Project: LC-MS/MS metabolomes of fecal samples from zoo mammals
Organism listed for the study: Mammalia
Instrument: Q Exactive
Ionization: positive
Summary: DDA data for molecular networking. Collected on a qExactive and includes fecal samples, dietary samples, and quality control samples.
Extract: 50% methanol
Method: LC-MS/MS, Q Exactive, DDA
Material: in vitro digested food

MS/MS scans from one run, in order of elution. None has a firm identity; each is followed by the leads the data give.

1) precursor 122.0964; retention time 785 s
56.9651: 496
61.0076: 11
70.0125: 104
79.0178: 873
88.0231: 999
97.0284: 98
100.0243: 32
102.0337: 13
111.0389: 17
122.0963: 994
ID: Ion formula probably C8H12N+. The call may need more than this one scan. Some main peaks are unassigned, so the spectrum may be mixed.

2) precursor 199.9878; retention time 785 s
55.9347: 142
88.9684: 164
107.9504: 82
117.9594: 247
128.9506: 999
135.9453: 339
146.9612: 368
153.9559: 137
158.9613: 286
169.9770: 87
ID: Likely inorganic or metal-containing ion. Confidence 0.80.

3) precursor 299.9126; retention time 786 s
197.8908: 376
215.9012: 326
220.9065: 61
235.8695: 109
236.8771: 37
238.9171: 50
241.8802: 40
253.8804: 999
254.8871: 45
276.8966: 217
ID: Likely inorganic or metal-containing ion. Confidence 0.80.

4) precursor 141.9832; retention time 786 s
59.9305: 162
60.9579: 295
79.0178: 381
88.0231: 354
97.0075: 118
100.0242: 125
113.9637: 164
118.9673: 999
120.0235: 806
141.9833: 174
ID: Likely inorganic or metal-containing ion. A better scan would help confirm this. Confidence 0.78.

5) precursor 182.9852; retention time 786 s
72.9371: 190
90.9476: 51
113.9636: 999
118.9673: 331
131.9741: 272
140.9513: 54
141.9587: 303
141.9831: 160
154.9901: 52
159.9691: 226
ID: Likely inorganic or metal-containing ion. Confidence 0.80.

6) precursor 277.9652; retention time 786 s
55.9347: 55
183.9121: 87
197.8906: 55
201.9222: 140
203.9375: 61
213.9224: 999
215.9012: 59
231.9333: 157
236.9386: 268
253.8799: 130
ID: Likely inorganic or metal-containing ion. Confidence 0.80.

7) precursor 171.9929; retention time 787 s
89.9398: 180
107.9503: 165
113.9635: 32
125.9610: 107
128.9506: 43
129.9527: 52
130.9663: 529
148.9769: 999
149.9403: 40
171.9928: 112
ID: Likely inorganic or metal-containing ion. Confidence 0.80.

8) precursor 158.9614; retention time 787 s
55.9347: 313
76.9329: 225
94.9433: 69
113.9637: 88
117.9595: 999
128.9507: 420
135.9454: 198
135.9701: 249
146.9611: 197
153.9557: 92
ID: Likely inorganic or metal-containing ion. Confidence 0.80.

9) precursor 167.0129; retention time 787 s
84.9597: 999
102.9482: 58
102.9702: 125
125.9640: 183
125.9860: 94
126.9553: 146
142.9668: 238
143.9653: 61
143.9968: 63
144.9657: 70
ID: Likely inorganic or metal-containing ion. Confidence 0.80.

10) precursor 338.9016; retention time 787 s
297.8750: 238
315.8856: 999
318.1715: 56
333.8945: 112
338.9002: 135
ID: Likely inorganic or metal-containing ion. A better scan would help confirm this. Confidence 0.78.

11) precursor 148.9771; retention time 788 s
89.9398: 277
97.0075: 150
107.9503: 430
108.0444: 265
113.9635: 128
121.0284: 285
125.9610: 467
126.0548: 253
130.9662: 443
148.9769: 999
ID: Probably not a sample metabolite as such: iron adduct ion, FeC2H7NO3+. Confidence 0.97.

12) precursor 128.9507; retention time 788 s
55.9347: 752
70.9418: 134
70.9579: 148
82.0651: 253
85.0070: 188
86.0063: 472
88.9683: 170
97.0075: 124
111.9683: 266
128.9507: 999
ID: Likely inorganic or metal-containing ion. A better scan would help confirm this. Confidence 0.78.

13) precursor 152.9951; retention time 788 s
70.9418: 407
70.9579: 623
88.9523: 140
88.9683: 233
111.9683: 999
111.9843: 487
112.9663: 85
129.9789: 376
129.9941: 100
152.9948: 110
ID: Likely inorganic or metal-containing ion. Confidence 0.80.

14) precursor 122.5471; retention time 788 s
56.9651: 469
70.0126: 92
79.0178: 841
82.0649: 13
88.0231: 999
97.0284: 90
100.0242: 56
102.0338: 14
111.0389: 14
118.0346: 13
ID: No formula scored well. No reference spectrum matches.

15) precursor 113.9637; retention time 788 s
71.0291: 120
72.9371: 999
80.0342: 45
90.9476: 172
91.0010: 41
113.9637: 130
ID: Likely inorganic or metal-containing ion. Confidence 0.65.

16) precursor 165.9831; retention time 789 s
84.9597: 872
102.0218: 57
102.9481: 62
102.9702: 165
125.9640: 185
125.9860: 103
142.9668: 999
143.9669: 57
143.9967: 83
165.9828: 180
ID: Likely inorganic or metal-containing ion. Confidence 0.80.

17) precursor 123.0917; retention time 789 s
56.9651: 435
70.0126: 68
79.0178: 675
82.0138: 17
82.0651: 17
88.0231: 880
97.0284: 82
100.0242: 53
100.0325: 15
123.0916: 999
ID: Ion formula probably C7H11N2+. The call may need more than this one scan. Some main peaks are unassigned, so the spectrum may be mixed.

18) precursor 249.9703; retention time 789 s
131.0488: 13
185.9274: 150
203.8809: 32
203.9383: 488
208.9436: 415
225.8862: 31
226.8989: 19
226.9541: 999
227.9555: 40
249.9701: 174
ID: Likely inorganic or metal-containing ion. Confidence 0.80.

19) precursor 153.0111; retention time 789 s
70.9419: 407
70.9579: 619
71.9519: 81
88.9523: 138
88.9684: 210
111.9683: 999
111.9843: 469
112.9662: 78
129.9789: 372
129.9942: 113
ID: Likely inorganic or metal-containing ion. Confidence 0.80.

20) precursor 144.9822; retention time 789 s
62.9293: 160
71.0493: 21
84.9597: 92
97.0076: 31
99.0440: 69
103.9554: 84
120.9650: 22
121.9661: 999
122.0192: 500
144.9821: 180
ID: Likely inorganic or metal-containing ion. Confidence 0.80.

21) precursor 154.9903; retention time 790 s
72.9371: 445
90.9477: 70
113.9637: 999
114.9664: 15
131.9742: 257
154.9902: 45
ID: Likely inorganic or metal-containing ion. Confidence 0.80.

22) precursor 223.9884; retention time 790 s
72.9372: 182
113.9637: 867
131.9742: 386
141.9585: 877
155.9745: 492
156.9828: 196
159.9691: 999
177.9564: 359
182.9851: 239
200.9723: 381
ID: Likely inorganic or metal-containing ion. Confidence 0.80.

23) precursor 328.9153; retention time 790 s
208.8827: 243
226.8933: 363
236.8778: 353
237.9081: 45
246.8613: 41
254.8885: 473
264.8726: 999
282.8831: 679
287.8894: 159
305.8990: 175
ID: Likely inorganic or metal-containing ion. Confidence 0.80.

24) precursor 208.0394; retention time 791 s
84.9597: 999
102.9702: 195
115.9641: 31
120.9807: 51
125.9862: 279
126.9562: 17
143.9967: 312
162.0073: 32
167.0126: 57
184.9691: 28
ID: Probably not a sample metabolite as such: calcium adduct ion, CaC7H10N3O2+. Confidence 0.80.

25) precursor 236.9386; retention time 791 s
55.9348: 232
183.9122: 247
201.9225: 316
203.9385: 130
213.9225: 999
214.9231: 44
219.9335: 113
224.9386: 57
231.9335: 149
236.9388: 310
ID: Likely inorganic or metal-containing ion. Confidence 0.80.

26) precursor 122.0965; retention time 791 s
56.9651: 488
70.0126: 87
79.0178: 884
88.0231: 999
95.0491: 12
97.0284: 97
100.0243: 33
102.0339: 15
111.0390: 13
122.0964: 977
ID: Ion formula probably C8H12N+. The call may need more than this one scan. Some main peaks are unassigned, so the spectrum may be mixed.

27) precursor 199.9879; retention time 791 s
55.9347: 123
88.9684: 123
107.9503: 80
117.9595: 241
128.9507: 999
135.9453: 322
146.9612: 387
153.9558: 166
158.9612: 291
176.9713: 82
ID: Likely inorganic or metal-containing ion. Confidence 0.80.

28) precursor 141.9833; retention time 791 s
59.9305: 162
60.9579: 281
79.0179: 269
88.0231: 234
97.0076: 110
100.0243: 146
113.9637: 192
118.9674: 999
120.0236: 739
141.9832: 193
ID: Likely inorganic or metal-containing ion. A better scan would help confirm this. Confidence 0.78.

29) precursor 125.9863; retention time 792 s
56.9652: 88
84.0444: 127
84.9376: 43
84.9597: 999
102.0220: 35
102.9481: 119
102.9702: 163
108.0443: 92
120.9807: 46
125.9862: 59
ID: Probably not a sample metabolite as such: calcium adduct ion, CaC3H4NO2+. Confidence 0.65.

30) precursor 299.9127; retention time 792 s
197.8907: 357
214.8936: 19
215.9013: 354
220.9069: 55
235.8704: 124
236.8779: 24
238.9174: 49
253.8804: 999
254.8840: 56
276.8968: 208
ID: Likely inorganic or metal-containing ion. Confidence 0.80.

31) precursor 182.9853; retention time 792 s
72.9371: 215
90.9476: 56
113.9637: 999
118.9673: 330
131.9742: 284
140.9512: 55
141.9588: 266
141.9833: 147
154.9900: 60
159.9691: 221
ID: Likely inorganic or metal-containing ion. Confidence 0.80.

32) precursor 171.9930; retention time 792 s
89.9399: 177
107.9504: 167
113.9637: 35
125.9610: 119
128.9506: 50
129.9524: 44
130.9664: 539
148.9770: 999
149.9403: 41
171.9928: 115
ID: Likely inorganic or metal-containing ion. Confidence 0.80.

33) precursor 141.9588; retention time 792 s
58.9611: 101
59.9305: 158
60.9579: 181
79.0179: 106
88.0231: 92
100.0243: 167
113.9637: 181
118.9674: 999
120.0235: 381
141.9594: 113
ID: Likely inorganic or metal-containing ion. Confidence 0.80.

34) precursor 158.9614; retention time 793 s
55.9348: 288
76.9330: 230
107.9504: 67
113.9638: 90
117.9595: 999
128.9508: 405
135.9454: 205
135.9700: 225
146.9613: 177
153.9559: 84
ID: Likely inorganic or metal-containing ion. Confidence 0.80.
